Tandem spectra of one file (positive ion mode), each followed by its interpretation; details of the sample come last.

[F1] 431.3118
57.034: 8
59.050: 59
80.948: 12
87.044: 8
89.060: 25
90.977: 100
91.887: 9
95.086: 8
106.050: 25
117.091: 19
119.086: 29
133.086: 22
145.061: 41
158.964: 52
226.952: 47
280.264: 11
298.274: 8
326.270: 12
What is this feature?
Likely formula C22H42N2O6 ([M+H]+, ion C22H43N2O6+). Likely class: Carboxylic acids and derivatives. This scan alone may not settle the call. tR 324 s.
Possible structures for C22H42N2O6 [M+H]+ (probability): N-3-hydroxy-13-methyl-hexadecanoyl glycyl-serine, CC(C)CCCCCCCCCCCC(O)CC(=O)NCC(=O)NC(CO)C(=O)O, p=30%; CCCCCCCCCCCCCCC(O)CC(=O)NCC(=O)NC(CO)C(=O)O (in silico), p=3%; CCCC(C)CCCCCCCCCC(O)CC(=O)NCC(=O)NC(CO)C(=O)O, p=3%; other, p=64%
Peak formulas, by exact mass: 57.034: C3H5O+; 59.050: C3H7O+; 87.044: C4H7O2+; 95.086: C7H11+; 106.050: C3H8NO3+; 117.091: C6H13O2+; 119.086: C9H11+; 145.061: C5H9N2O3+; 280.264: C18H34NO+; 298.274: C18H36NO2+; 326.270: C19H36NO3+

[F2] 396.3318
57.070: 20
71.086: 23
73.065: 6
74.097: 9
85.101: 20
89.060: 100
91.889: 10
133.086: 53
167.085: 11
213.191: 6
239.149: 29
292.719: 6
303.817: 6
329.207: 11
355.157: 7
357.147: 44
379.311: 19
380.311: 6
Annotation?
Tentatively 2-[2-[2-[2-(2-decoxyethoxy)ethoxy]ethoxy]ethoxy]ethanol, CCCCCCCCCCOCCOCCOCCOCCOCCO or a related isomer (C20H42O6, [M+NH4]+). Likely class: Organooxygen compounds. tR 325 s.
Possible structures for C20H42O6 [M+NH4]+ (probability): 2-[2-[2-[2-(2-decoxyethoxy)ethoxy]ethoxy]ethoxy]ethanol, CCCCCCCCCCOCCOCCOCCOCCOCCO, p=65%; other, p=35%
Peak formulas, by exact mass: 57.070: C4H9+; 71.086: C5H11+; 73.065: C4H9O+; 85.101: C6H13+; 89.060: C4H9O2+; 133.086: C6H13O3+; 239.149: C10H23O6+

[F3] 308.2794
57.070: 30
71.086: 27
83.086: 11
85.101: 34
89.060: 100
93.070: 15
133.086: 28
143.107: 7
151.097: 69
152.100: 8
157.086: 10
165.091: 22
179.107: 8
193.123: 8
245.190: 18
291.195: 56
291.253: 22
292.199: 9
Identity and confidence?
Tentatively 2-[2-(2-decoxyethoxy)ethoxy]ethanol, CCCCCCCCCCOCCOCCOCCO or a related isomer (C16H34O4, [M+NH4]+). Likely class: Organooxygen compounds. tR 325 s.
Possible structures for C16H34O4 [M+NH4]+ (probability): 2-[2-(2-decoxyethoxy)ethoxy]ethanol, CCCCCCCCCCOCCOCCOCCO, p=38%; 2-[2-[2-(7-methylnonoxy)ethoxy]ethoxy]ethanol, CCC(C)CCCCCCOCCOCCOCCO, p=4%; 2-[2-[2-(8-methylnonoxy)ethoxy]ethoxy]ethanol, CC(C)CCCCCCCOCCOCCOCCO, p=4%; other, p=54%
Peak formulas, by exact mass: 57.070: C4H9+; 71.086: C5H11+; 83.086: C6H11+; 85.101: C6H13+; 93.070: C7H9+; 143.107: C8H15O2+; 151.097: C6H15O4+; 291.253: C16H35O4+ loss of NH3

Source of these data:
Organism: Homo sapiens
MS platform: Q Exactive
Study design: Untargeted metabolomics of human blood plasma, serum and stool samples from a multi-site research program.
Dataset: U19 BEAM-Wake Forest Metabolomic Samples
